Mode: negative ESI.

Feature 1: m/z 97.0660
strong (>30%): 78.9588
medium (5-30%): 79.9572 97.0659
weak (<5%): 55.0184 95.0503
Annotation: The ion is C6H9O-. A better scan would help confirm this.

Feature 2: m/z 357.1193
strong (>30%): 96.9602 112.9861 116.9290 171.0667 [C8H11O4-] 174.9564 185.0822 [C9H13O4-] 187.0615 [C8H11O5-] 199.0979 [C10H15O4-] 201.0772 [C9H13O5-] 215.0927 [C10H15O5-] 357.1193 [precursor]
medium (5-30%): 115.0405 [C5H7O3-] 157.0510 [C7H9O4-] 183.0666 [C9H11O4-] 197.0822 [C10H13O4-] 199.0616 [C9H11O5-] 215.0102 217.1083 [C10H17O5-] 231.0876 [C10H15O6-] 245.1032 [C11H17O6-] 313.1295 [C15H21O7- (CO2 lost)] 343.1399
Annotation: Ion formula probably C16H21O9-.

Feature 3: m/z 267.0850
strong (>30%): 199.0978 [C10H15O4- (CHNaO2 lost)]
medium (5-30%): 185.0822 [C9H13O4- (C2H3NaO2 lost)] 200.1011
weak (<5%): 185.0458 215.0926 245.0667 267.0850 [precursor]
Annotation: Likely formula C10H16O4 ([M-H+HCOONa]-, ion C11H16NaO6-). Another ion of the same compound would help confirm this.

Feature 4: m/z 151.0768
strong (>30%): 109.0662 [C7H9O- (C2H2O lost)] 151.0768 [precursor]
medium (5-30%): 57.0340 [C3H5O- (C6H6O lost)] 81.0344 [C5H5O- (C4H6O lost)] 93.0346 [C6H5O- (C3H6O lost)] 107.0506 [C7H7O- (C2H4O lost)] 110.0696 136.0169 136.0533 [C8H8O2-•]
weak (<5%): 95.0503 133.0663
Annotation: Likely formula C9H12O2 ([M-H]-, ion C9H11O2-).
Candidates for C9H12O2 [M-H]-, with the chance of each: 1-(2-hydroxy-6-methylcyclohexa-1,5-dien-1-yl)ethanone, CC(=O)C1=C(O)CCC=C1C 0.15 | 2-(2-oxopropyl)cyclohex-2-en-1-one, CC(=O)CC1=CCCCC1=O 0.04 | 1-(5-hydroxycyclohexa-1,5-dien-1-yl)propan-2-one, CC(=O)CC1=CCCC(O)=C1 0.04 | 3-methyl-2-(2-oxopropyl)cyclopent-2-en-1-one, CC(=O)CC1=C(C)CCC1=O 0.04 | none of these 0.73

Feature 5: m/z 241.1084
strong (>30%): 199.0979 [C10H15O4- (C2H2O lost)] 215.0927 [C10H15O5- (C2H2 lost)] 241.1084 [precursor]
medium (5-30%): 96.9602 96.9697 112.9861 115.0405 [C5H7O3-] 115.9212 116.9290 137.0248 [C7H5O3-] 157.0510 [C7H9O4- (C5H8O lost)] 171.0667 [C8H11O4- (C4H6O lost)] 174.9565 181.0875 [C10H13O3- (C2H4O2 lost)] 185.0823 [C9H13O4- (C3H4O lost)] 187.0616 [C8H11O5- (C4H6 lost)] 201.0773 [C9H13O5- (C3H4 lost)] 203.0929 [C9H15O5- (C3H2 lost)] 213.0773 [C10H13O5- (C2H4 lost)] 215.0103 216.0961 231.0876
Annotation: The ion is C12H17O5-. A better scan would help confirm this.

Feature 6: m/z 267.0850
strong (>30%): 199.0979 [C10H15O4- (CHNaO2 lost)]
medium (5-30%): 71.0499 [C4H7O-] 155.1082 [C9H15O2-] 181.0874 [C10H13O3- (CH3NaO3 lost)] 267.0850 [precursor]
weak (<5%): 66.0310 137.0976 200.1012
Annotation: Likely formula C10H16O4 ([M-H+HCOONa]-, ion C11H16NaO6-). Another ion of the same compound would help confirm this.

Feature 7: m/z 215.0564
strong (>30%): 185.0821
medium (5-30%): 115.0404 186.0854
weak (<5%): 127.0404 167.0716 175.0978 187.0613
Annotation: Ion formula probably C9H11O6-. A better scan would help confirm this. Much of the strong signal is not assigned to this ion.

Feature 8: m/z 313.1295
strong (>30%): 125.0612 263.1137 [C11H19O7- (C4H2 lost)]
medium (5-30%): 96.9602 143.0717 [C7H11O3-] 167.0717 [C9H11O3-] 185.0822 [C9H13O4-] 199.0979 [C10H15O4-] 201.0772 [C9H13O5-] 203.0928 [C9H15O5-] 215.0926 [C10H15O5- (C5H6O2 lost)] 253.0850 264.1170
weak (<5%): 112.9861 116.9290 123.0820 126.0645 141.0925 169.0874 183.0665 231.0876 255.0821 313.1295 [precursor]
Annotation: Ion formula probably C15H21O7-. A better scan would help confirm this.

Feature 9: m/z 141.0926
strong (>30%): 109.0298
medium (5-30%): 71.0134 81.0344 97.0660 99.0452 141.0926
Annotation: Likely formula C8H14O2 ([M-H]-, ion C8H13O2-). Much of the strong signal is not assigned to this ion.

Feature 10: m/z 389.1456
strong (>30%): 59.0133 [C2H3O2-] 97.0660 [C6H9O-] 115.0404 [C5H7O3-] 187.0615 [C8H11O5-] 355.1404 389.1459 [precursor]
medium (5-30%): 57.0340 [C3H5O-] 66.0315 71.0499 [C4H7O-] 83.0500 [C5H7O-] 99.0453 [C5H7O2-] 111.0455 [C6H7O2-] 121.0663 [C8H9O-] 125.0612 137.0973 [C9H13O-] 143.0717 [C7H11O3-] 171.0668 [C8H11O4-] 181.0874 [C10H13O3-] 201.0775 [C9H13O5-] 203.0930 [C9H15O5-] 247.1343 [C15H19O3-] 309.1350 [C16H21O6- (CH4O4 lost)]
Annotation: Ion formula probably C17H25O10-.

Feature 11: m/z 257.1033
strong (>30%): 185.0822 [C9H13O4- (C3H4O2 lost)]
medium (5-30%): 115.0404 [C5H7O3-] 171.0666 [C8H11O4- (C4H6O2 lost)] 186.0854 215.0926 [C10H15O5- (C2H2O lost)]
weak (<5%): 127.0405 167.0717 175.0979 187.0614 201.0771
Annotation: Ion formula probably C12H17O6-.

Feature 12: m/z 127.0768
strong (>30%): 57.0340 [C3H5O- (C4H6O lost)] 83.0501 [C5H7O- (C2H4O lost)]
medium (5-30%): 55.0184 [C3H3O- (C4H8O lost)] 84.0535 85.0294 [C4H5O2- (C3H6 lost)] 127.0770 [precursor]
weak (<5%): 99.0452 [C5H7O2- (C2H4 lost)]
Annotation: Likely formula C7H12O2 ([M-H]-, ion C7H11O2-).
Candidates for C7H12O2 [M-H]-, with the chance of each: 2-heptenoic acid, CCCCC=CC(=O)O 0.07 | Cyclohexanecarboxylic acid, O=C(O)C1CCCCC1 0.07 | 2,3-heptanedione, CCCCC(=O)C(C)=O 0.03 | none of these 0.83

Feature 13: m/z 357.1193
strong (>30%): 187.0615 [C8H11O5-] 357.1195 [precursor]
medium (5-30%): 59.0133 [C2H3O2-] 111.0455 [C6H7O2-] 115.0404 [C5H7O3-] 125.0612 143.0717 [C7H11O3-] 169.0511 [C8H9O4-]
weak (<5%): 66.0319 83.0500 173.0461 201.0771 [C9H13O5-]
Annotation: Ion formula probably C16H21O9-.
Candidates for C16H22O9 [M-H]-, with the chance of each: O=C(O)C1CCCCC1(OC1(C(=O)O)CCCCC1C(=O)O)C(=O)O 0.08 | CC1=CC(O)(C(=O)OC2(C(=O)O)C=C(C)CC(O)C2O)C(O)C(O)C1 0.04 | O=C(O)C1CCCC(OC2CCCC(C(=O)O)C2C(=O)O)C1C(=O)O 0.04 | none of these 0.84

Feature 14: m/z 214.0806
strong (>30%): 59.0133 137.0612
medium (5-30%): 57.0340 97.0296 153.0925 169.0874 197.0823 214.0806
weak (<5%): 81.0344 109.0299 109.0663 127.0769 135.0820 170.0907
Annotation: Ion formula probably C10H13O5-. The selected precursor is its M+1 isotope peak.

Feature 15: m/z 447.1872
strong (>30%): 185.0822 [C9H13O4-] 215.0926 [C10H15O5-]
medium (5-30%): 201.0771 [C9H13O5-] 216.0959 431.1920
weak (<5%): 115.0404 153.0925 175.0979 183.0665 186.0855 199.0979 [C10H15O4-] 231.0874 245.1031 251.0693 447.1871 [precursor]
Annotation: Ion formula probably C20H31O11-. A better scan would help confirm this.

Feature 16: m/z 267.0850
strong (>30%): 199.0979 [C10H15O4- (CHNaO2 lost)]
medium (5-30%): 181.0874 [C10H13O3- (CH3NaO3 lost)] 200.1013 267.0851 [precursor]
weak (<5%): 71.0499 137.0976 [C9H13O-]
Annotation: Likely formula C10H16O4 ([M-H+HCOONa]-, ion C11H16NaO6-). Another ion of the same compound would help confirm this.

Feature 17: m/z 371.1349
strong (>30%): 187.0616 [C8H11O5-] 201.0772 [C9H13O5-] 371.1352 [precursor]
medium (5-30%): 59.0134 [C2H3O2-] 66.0300 115.0404 [C5H7O3-] 125.0614 143.0720 [C7H11O3-] 185.0827 [C9H13O4-] 309.1364 353.1619
Annotation: Likely formula C17H24O9 ([M-H]-, ion C17H23O9-).

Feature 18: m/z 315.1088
strong (>30%): 115.0405 [C5H7O3-]
medium (5-30%): 71.0499 [C4H7O-] 97.0296 [C5H5O2-] 99.0453 [C5H7O2-] 127.0406 [C6H7O3-] 137.0613 [C8H9O2-] 157.0510 [C7H9O4-] 191.1082 [C12H15O2-] 199.0613 [C9H11O5-] 235.0978 [C13H15O4- (CH4O4 lost)] 253.1083 [C13H17O5- (CH2O3 lost)] 297.0983 [C14H17O7- (H2O lost)] 315.1095 [precursor]
weak (<5%): 59.0133 83.0500 [C5H7O-] 95.0503 116.0438 121.0300 139.0406 215.0930 236.1010 279.0885
Annotation: Ion formula probably C14H19O8-.

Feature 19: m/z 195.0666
strong (>30%): 96.9602 113.0612 [C6H9O2- (C4H2O2 lost)] 145.0510 [C6H9O4- (C4H2 lost)] 151.0768 [C9H11O2- (CO2 lost)] 157.0509 [C7H9O4- (C3H2 lost)] 171.0666 185.0822 195.0666 [precursor]
medium (5-30%): 95.0503 [C6H7O-] 96.9697 115.0404 [C5H7O3- (C5H4O lost)] 115.9211 116.9289 127.0405 [C6H7O3- (C4H4O lost)] 139.0405 [C7H7O3- (C3H4O lost)] 139.0769 [C8H11O2- (C2O2 lost)] 153.0561 [C8H9O3- (C2H2O lost)] 167.0717 [C9H11O3- (CO lost)] 173.0822 183.0665 187.0615 187.0979
Annotation: The ion is C10H11O4-.

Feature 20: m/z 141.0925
strong (>30%): 71.0135 [C3H3O2- (C5H10 lost)] 97.0660 [C6H9O- (C2H4O lost)] 141.0926 [precursor]
medium (5-30%): 66.0320
Annotation: Likely formula C8H14O2 ([M-H]-, ion C8H13O2-).

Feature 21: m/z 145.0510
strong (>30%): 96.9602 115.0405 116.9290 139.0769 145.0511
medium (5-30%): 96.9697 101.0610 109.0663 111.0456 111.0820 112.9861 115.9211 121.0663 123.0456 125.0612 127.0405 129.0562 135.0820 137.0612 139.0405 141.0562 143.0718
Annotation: Ion formula probably C6H9O4-. Much of the strong signal is not assigned to this ion.

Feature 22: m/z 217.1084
strong (>30%): 199.0979 [C10H15O4- (H2O lost)]
medium (5-30%): 200.1012
weak (<5%): 201.1134
Annotation: Ion formula probably C10H17O5-.
Candidates for C10H18O5 [M-H]-, with the chance of each: 2-Hydroxydecanedioic acid, O=C(O)CCCCCCCC(O)C(=O)O 0.16 | none of these 0.84
